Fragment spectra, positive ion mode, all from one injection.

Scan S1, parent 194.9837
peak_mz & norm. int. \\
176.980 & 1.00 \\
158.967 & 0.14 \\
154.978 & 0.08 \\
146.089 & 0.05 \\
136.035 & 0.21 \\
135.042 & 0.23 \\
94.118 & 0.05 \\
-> Reads as inorganic or metal-containing ion. This scan alone may not settle the call. Confidence 0.77. tR 1.8 min.

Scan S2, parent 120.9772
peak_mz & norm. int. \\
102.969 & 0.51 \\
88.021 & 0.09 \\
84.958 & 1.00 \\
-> Reads as inorganic or metal-containing ion. Confidence 0.80. tR 2.2 min.

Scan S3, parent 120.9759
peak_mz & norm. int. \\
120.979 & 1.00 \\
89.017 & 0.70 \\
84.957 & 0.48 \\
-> Reads as inorganic or metal-containing ion. This scan alone may not settle the call. Confidence 0.73. tR 2.1 min.

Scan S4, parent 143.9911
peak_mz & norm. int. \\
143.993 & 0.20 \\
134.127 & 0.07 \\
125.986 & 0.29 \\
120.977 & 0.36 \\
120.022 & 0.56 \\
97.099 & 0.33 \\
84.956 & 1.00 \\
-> Reads as inorganic or metal-containing ion. Confidence 0.80. tR 1.9 min.

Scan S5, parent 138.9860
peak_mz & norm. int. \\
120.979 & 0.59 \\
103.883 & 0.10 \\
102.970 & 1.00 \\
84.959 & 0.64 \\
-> Reads as inorganic or metal-containing ion. This scan alone may not settle the call. Confidence 0.71. tR 2.2 min.

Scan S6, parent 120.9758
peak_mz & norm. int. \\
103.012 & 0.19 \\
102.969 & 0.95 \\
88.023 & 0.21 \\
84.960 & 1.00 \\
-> Reads as inorganic or metal-containing ion. This scan alone may not settle the call. Confidence 0.78. tR 2.1 min.

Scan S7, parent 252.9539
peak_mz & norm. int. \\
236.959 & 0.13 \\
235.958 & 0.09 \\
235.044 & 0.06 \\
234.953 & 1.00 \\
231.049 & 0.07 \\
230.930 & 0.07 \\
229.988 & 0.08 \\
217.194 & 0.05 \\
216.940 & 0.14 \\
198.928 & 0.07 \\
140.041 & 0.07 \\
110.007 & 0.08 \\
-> Reads as inorganic or metal-containing ion. Confidence 0.80. tR 2.0 min.

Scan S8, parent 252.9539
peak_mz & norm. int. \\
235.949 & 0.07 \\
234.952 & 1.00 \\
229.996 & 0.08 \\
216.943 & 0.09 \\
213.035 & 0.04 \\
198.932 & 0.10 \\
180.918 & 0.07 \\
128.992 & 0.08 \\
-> Reads as inorganic or metal-containing ion. Confidence 0.80. tR 1.9 min.

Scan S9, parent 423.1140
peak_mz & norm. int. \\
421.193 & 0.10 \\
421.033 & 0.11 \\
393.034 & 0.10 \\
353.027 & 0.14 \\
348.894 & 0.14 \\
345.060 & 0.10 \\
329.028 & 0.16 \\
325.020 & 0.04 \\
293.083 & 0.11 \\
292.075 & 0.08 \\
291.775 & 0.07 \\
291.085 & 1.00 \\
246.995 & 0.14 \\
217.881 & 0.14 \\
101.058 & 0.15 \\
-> Tentative formulas, best first: C17H19N4O9+, score 0.13. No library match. tR 2.0 min.

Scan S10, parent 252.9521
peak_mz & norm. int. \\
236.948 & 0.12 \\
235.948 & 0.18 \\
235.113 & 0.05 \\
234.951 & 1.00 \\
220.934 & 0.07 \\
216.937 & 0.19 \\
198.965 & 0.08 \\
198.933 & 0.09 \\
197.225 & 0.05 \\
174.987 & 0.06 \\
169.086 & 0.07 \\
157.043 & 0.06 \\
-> Reads as inorganic or metal-containing ion. Confidence 0.80. tR 1.7 min.

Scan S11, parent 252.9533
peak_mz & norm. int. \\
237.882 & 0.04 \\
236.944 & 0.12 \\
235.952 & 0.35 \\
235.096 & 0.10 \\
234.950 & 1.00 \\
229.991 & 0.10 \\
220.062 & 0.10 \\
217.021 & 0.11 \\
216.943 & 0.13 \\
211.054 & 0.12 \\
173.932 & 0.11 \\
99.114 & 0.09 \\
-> Reads as inorganic or metal-containing ion. Confidence 0.80. tR 2.2 min.

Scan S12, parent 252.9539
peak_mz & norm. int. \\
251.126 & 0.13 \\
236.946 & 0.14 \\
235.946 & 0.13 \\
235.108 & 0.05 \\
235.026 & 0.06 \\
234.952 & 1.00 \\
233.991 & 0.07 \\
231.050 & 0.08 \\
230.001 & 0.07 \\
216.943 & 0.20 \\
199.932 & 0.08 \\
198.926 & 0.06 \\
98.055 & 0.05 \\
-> Reads as inorganic or metal-containing ion. Confidence 0.80. tR 2.4 min.

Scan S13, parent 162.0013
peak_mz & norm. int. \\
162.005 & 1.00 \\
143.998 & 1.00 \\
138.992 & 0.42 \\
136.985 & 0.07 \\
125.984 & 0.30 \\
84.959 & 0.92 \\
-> Reads as inorganic or metal-containing ion. Confidence 0.80. tR 2.3 min.

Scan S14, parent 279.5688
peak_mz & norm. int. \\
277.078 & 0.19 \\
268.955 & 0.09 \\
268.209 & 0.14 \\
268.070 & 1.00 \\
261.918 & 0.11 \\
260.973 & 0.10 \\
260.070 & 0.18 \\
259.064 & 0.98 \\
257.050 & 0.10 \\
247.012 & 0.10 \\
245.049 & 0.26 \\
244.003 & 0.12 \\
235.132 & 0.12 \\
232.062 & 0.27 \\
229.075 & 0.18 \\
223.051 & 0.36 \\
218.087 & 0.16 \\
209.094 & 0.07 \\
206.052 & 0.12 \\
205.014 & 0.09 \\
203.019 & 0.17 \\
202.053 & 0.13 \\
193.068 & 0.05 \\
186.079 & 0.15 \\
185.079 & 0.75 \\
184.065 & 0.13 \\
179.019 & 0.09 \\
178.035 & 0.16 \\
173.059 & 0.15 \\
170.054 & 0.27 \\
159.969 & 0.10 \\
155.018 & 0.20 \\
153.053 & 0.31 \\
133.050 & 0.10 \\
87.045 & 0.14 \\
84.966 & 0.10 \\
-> Formula: undetermined. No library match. tR 2.3 min.

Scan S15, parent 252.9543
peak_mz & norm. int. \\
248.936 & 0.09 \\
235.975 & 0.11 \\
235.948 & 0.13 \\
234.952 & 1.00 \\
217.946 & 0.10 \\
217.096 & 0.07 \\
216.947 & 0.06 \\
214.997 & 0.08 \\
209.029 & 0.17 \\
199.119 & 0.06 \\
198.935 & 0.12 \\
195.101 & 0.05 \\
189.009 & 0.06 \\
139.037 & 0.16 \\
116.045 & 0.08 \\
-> Reads as inorganic or metal-containing ion. This scan alone may not settle the call. Confidence 0.78. tR 2.0 min.

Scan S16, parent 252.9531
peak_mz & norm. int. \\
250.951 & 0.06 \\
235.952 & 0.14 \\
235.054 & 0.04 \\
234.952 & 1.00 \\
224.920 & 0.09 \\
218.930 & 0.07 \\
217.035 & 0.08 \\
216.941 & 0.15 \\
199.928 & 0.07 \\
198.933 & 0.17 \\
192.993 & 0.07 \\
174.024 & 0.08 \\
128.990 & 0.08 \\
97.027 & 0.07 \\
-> Reads as inorganic or metal-containing ion. Confidence 0.80. tR 2.0 min.

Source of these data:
Sample origin: Homo sapiens
Acquired on: maXis
Preparation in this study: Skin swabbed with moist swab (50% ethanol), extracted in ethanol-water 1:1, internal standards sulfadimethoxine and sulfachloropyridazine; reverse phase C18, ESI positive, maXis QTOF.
Sample: material: facial skin swab; clinical group: healthy; extract: ethanol-water 1:1; method: C18 reverse phase, ESI positive, maXis
Data set: Shiseido skin samples
